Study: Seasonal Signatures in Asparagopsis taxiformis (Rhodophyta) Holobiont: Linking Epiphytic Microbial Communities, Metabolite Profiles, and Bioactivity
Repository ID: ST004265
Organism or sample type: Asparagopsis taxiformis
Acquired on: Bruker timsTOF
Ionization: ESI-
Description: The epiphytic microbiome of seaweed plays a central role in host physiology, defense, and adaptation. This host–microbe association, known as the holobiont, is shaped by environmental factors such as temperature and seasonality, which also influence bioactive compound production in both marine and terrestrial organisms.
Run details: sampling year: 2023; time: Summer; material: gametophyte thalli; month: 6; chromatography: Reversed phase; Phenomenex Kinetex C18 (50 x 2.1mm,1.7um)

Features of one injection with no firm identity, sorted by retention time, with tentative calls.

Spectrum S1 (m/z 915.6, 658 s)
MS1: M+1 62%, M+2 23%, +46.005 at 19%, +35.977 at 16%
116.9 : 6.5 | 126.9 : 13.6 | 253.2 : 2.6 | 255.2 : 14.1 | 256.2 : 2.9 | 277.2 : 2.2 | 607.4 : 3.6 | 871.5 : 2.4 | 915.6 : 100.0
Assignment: Ion formula probably C56H83O10-. A better scan would help confirm this.

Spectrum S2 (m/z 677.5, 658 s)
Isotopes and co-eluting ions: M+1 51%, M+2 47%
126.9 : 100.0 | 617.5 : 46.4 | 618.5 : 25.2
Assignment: Reads as inorganic or metal-containing ion. A better scan would help confirm this. Estimated probability 0.78.

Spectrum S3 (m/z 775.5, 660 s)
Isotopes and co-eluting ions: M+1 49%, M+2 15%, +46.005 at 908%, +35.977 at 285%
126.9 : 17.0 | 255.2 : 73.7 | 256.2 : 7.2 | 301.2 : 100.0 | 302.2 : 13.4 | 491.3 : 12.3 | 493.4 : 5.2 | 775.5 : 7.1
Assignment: Ion formula probably C45H76O8P-. Another ion of the same compound would help confirm this. Estimated probability 0.85.

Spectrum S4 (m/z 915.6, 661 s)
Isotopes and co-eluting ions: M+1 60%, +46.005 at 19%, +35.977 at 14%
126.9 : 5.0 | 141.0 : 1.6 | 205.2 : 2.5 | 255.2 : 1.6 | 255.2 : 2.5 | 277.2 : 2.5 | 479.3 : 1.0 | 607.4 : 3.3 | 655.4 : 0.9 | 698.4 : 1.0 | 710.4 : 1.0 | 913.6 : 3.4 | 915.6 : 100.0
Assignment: Ion formula probably C56H83O10-. A better scan would help confirm this.

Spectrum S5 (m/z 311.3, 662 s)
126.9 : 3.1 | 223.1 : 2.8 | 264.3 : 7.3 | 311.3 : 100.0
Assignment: Ion formula probably C20H39O2-. A better scan would help confirm this.

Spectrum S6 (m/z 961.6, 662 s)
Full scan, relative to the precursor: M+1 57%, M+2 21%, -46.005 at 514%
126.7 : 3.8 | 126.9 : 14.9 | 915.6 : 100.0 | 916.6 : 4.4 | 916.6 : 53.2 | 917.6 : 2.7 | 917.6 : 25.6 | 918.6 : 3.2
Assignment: Ion formula probably C57H85O12-. Another ion of the same compound would help confirm this. Estimated probability 0.81.

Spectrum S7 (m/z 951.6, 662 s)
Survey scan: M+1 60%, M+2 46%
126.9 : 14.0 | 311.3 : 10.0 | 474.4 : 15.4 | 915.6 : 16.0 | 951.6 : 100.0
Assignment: C56H84ClO10-; most likely C56H84O10 as [M+Cl]-. No structure assigned. Another ion of the same compound would help confirm this. Estimated probability 0.77.

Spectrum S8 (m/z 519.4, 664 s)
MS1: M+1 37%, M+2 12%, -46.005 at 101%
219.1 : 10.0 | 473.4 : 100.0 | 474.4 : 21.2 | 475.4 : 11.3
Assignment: Ion formula probably C28H55O8-. A better scan would help confirm this. Estimated probability 0.82.
